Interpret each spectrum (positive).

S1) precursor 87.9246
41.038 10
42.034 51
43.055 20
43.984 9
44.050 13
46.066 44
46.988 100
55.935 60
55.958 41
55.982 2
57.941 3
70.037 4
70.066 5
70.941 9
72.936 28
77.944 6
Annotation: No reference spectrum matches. No confident formula.

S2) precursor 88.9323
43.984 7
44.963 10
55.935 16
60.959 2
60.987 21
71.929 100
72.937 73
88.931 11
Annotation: Likely inorganic or metal-containing ion. Confidence 0.80.

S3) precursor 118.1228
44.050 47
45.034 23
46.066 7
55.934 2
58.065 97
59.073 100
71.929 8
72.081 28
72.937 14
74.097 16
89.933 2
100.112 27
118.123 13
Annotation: Likely N,N-Diethylethanolamine, CCN(CC)CCO (C6H15NO, [M+H]+). Likely class: Organonitrogen compounds. Confidence 0.80.
Assigned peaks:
44.050 C2H6N+
45.034 C2H5O+
46.066 C2H8N+
58.065 C3H8N+
72.081 C4H10N+
74.097 C4H12N+
100.112 C6H14N+
118.123 C6H16NO+ (precursor)
Structure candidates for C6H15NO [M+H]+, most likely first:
N,N-Diethylethanolamine, CCN(CC)CCO (0.80)
not listed (0.20)

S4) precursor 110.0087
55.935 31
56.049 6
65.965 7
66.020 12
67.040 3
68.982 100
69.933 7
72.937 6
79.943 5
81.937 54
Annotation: Likely inorganic or metal-containing ion. Confidence 0.80.

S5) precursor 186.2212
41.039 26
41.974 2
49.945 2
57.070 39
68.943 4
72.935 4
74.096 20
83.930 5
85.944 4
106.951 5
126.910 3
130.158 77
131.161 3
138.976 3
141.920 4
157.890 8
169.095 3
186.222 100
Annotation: Best ion formula, uncertain: C12H28N+. This spectrum alone may not be enough to confirm it. Confidence 0.84.
Assigned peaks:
41.039 C3H5+
57.070 C4H9+
74.096 C4H12N+
130.158 C8H20N+
186.222 C12H28N+ (precursor)

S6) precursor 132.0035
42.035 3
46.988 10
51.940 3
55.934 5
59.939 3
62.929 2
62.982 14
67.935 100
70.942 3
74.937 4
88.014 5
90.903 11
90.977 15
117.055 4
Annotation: Likely inorganic or metal-containing ion. Confidence 0.80.

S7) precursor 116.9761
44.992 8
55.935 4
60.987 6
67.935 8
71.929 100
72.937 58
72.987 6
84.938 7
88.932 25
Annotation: Likely inorganic or metal-containing ion. Confidence 0.80.

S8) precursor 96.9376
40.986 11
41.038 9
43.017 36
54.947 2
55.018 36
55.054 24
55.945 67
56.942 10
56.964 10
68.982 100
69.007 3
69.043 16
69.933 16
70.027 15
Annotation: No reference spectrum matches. No confident formula.

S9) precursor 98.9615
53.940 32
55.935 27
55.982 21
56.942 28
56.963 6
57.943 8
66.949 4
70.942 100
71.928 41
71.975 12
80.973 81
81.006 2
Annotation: Likely inorganic or metal-containing ion. Confidence 0.80.

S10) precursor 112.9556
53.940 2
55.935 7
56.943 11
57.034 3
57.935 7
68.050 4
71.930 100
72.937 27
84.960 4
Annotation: Likely inorganic or metal-containing ion. Confidence 0.80.

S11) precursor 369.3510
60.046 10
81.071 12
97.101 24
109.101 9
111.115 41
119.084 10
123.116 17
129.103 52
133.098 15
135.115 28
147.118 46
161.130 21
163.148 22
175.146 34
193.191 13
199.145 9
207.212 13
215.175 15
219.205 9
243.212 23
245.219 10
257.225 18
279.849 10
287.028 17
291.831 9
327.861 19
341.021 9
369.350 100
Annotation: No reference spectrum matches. No confident formula. Small ions: 163.148 C12H19+, 129.103 C6H13N2O+, 123.116 C9H15+, 119.084 C9H11+, 109.101 C8H13+, 97.101 C7H13+.

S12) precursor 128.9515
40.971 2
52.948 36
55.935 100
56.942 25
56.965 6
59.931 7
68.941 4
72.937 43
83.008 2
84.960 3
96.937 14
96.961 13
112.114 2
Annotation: Likely inorganic or metal-containing ion. Confidence 0.80.

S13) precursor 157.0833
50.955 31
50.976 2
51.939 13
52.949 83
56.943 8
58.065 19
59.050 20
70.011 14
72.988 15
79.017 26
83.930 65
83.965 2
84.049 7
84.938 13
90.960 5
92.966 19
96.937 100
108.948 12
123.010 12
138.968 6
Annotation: Likely inorganic or metal-containing ion. Confidence 0.80.

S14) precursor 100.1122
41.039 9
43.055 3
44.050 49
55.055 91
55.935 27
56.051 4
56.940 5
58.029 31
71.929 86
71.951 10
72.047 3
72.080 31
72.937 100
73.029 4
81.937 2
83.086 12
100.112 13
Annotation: Ion C6H14N+, likely [M+H]+ of C6H13N; structure open. Much of the strong signal is not assigned to this ion.

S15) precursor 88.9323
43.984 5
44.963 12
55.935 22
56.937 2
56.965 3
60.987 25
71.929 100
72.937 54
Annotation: Likely inorganic or metal-containing ion. Confidence 0.80.

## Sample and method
Organism or sample type: Homo sapiens
Mass spectrometer: 6545 Q-TOF LC/MS
Title: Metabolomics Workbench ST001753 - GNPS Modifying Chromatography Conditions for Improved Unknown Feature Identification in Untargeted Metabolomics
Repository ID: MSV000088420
